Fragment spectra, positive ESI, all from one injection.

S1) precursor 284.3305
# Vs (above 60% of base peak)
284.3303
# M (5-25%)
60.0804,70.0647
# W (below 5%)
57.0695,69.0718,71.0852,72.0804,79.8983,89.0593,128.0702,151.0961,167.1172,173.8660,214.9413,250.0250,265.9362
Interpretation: Composition C19H42N+; not identified further. This scan alone may not settle the call. Retention time: 2.2 min. Collision energy 35.

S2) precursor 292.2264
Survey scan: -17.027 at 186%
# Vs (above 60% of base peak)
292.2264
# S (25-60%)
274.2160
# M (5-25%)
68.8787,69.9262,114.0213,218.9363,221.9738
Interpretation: Composition C18H30NO2+; not identified further. Retention time: 2.2 min. Collision energy 35.

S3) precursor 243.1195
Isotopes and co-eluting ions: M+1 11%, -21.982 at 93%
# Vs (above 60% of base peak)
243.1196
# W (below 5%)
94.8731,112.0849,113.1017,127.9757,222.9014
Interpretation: Composition C10H20NaO5+; not identified further. Another ion of the same compound would help confirm this. Retention time: 2.1 min. Collision energy 35.

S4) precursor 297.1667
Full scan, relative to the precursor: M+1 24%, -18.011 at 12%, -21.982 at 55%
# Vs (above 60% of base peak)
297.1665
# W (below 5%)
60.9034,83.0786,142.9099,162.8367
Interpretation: Tentative composition C14H26NaO5+. Another ion of the same compound would help confirm this. Retention time: 2.3 min. Collision energy 35.

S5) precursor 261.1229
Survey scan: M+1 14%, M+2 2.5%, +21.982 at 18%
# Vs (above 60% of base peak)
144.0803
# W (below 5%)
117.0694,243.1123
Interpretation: [M+H]+ of C14H16N2O3; best candidate, uncertain: O=C(O)CCC(=O)NCCc1c[nH]c2ccccc12. Likely class: Indoles and derivatives. Estimated probability 0.59. Retention time: 2.2 min. Collision energy 35.
Assigned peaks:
144.0803 C10H10N+
Structure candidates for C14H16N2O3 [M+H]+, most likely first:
O=C(O)CCC(=O)NCCc1c[nH]c2ccccc12 (59%)
something else (41%)

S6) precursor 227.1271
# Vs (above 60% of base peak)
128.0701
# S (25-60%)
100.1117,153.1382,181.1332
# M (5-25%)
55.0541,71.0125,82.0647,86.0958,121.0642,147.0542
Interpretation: No confident match or formula. The spectrum may be mixed. Retention time: 2.3 min. Collision energy 35.

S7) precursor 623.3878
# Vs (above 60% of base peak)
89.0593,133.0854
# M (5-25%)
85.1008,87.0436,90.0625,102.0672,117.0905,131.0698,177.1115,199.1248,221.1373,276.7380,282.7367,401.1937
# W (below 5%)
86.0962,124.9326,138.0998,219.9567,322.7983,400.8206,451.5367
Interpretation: Not annotated. Retention time: 2.2 min. Collision energy 35.

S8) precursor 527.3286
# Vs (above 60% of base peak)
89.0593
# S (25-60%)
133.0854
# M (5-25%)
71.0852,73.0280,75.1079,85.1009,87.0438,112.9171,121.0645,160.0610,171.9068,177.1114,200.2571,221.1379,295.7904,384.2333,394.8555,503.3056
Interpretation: No annotation. The spectrum may be mixed. Retention time: 2.2 min. Collision energy 35.

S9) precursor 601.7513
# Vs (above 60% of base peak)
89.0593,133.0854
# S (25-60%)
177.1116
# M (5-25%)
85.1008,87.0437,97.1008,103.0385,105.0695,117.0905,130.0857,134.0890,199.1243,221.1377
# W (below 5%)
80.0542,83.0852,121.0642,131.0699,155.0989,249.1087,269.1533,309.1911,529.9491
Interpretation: Not annotated. The spectrum may be mixed. Retention time: 2.1 min. Collision energy 35.

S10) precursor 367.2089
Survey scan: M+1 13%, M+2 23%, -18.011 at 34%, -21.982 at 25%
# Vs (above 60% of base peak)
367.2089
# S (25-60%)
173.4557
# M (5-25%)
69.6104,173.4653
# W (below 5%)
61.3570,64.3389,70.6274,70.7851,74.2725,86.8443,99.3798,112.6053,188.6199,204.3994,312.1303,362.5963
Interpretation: Tentative composition C18H32NaO6+. This scan alone may not settle the call. Retention time: 2.2 min. Collision energy 35.

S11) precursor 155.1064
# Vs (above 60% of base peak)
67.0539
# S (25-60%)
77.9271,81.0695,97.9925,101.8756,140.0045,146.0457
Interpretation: Composition C9H15O2+; not identified further. Much of the strong signal is not assigned to this ion. Retention time: 2.2 min. Collision energy 35.

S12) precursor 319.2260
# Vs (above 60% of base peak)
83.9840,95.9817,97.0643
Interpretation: Tentative composition C20H31O3+. Estimated probability 0.89. The spectrum may be mixed. Retention time: 2.2 min. Collision energy 35.
Assigned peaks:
97.0643 C6H9O+
83.9840 C3O3+•
Structure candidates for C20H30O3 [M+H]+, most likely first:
COC1CC2C3CCC4=CC(=O)CCC4(C)C3CCC2(C)C1O (10%)
CC12CCC(=O)C=C1C(O)CC1C2CCC2(C)C1CCC2(C)O (5%)
something else (85%)

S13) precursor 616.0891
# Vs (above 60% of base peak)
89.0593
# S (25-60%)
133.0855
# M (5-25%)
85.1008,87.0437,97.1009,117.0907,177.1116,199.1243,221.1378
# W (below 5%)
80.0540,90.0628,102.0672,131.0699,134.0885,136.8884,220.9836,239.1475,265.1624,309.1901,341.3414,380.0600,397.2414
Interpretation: Not annotated. Retention time: 2.1 min. Collision energy 35.

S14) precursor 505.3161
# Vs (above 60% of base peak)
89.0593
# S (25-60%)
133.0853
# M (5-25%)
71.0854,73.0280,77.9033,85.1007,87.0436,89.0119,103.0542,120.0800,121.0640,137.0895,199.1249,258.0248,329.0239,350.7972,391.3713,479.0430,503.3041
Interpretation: Formula candidates: C29H45O7+ (54% of fragment height). The spectrum may be mixed. Retention time: 2.2 min. Collision energy 35.

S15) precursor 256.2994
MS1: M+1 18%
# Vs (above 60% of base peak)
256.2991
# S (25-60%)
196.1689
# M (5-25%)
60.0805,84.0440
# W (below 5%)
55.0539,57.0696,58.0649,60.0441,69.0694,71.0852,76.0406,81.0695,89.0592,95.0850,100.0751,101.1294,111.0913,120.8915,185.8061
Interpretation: Composition C17H38N+; not identified further. This scan alone may not settle the call. Retention time: 2.3 min. Collision energy 35.

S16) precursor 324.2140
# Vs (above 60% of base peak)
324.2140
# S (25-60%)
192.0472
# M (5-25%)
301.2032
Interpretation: Tentative composition C16H31NNaO4+. This scan alone may not settle the call. The spectrum may be mixed. Retention time: 2.2 min. Collision energy 35.

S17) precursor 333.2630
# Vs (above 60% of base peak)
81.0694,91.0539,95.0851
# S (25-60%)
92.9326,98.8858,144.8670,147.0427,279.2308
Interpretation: C18H37O5+; most likely C18H36O5 as [M+H]+. No structure assigned. Estimated probability 0.72. Retention time: 2.2 min. Collision energy 35.
Assigned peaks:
279.2308 C18H31O2+
95.0851 C7H11+
91.0539 C7H7+
81.0694 C6H9+
Structure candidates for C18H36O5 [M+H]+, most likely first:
Isophloionolic acid, O=C(O)CCCCCCCC(O)C(O)CCCCCCCCO (30%)
9,10,12-trihydroxyoctadecanoic acid, CCCCCCC(O)CC(O)C(O)CCCCCCCC(=O)O (6%)
9,10,13-trihydroxystearic acid, CCCCCC(O)CCC(O)C(O)CCCCCCCC(=O)O (5%)
something else (59%)

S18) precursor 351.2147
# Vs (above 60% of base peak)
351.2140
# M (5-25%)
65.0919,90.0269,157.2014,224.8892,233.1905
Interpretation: Composition C20H31O5+; not identified further. This scan alone may not settle the call. Retention time: 2.1 min. Collision energy 35.

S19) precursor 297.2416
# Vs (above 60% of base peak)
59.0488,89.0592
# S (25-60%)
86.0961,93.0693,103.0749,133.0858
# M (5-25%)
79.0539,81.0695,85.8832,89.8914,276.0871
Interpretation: Unknown. The spectrum may be mixed. Retention time: 2.2 min. Collision energy 35.

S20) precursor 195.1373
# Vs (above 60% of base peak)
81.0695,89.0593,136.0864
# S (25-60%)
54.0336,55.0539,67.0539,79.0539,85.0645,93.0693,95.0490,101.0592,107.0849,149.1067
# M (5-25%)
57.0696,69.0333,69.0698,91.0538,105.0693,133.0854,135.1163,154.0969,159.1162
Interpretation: C12H19O2+; most likely C12H18O2 as [M+H]+. No structure assigned. Estimated probability 0.81. The spectrum may be mixed. Retention time: 2.2 min. Collision energy 35.
Assigned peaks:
159.1162 C12H15+
135.1163 C10H15+
107.0849 C8H11+
105.0693 C8H9+
101.0592 C5H9O2+
95.0490 C6H7O+
93.0693 C7H9+
91.0538 C7H7+
85.0645 C5H9O+
81.0695 C6H9+
79.0539 C6H7+
69.0698 C5H9+
69.0333 C4H5O+
67.0539 C5H7+
57.0696 C4H9+
55.0539 C4H7+

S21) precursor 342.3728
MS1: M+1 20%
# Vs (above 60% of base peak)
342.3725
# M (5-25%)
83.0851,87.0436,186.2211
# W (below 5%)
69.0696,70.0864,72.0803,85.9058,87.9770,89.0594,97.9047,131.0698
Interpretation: Composition C22H48NO+; not identified further. This scan alone may not settle the call. Retention time: 2.3 min. Collision energy 35.

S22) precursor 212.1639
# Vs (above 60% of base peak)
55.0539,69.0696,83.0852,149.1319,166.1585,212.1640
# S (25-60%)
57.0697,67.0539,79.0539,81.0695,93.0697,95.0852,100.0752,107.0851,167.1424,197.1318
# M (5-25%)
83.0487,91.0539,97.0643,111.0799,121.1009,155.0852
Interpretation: Composition C12H22NO2+; not identified further. This scan alone may not settle the call. Estimated probability 0.95. Retention time: 2.1 min. Collision energy 35.
Assigned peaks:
212.1640 C12H22NO2+ precursor
167.1424 C11H19O+
166.1585 C11H20N+
149.1319 C11H17+
121.1009 C9H13+
111.0799 C7H11O+
107.0851 C8H11+
100.0752 C5H10NO+
97.0643 C6H9O+
95.0852 C7H11+
93.0697 C7H9+
91.0539 C7H7+
83.0852 C6H11+
83.0487 C5H7O+
81.0695 C6H9+
79.0539 C6H7+
69.0696 C5H9+
67.0539 C5H7+
57.0697 C4H9+
55.0539 C4H7+

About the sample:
Source: Homo sapiens
Acquired on: Obitrap ID-X Tribrid
Sample metadata: decomposition stage: Skeletonised; clinical group: deceased body donor; method: HILIC, positive ESI, metabolomics; time: 790 days post-mortem; material: tibial bone
Project: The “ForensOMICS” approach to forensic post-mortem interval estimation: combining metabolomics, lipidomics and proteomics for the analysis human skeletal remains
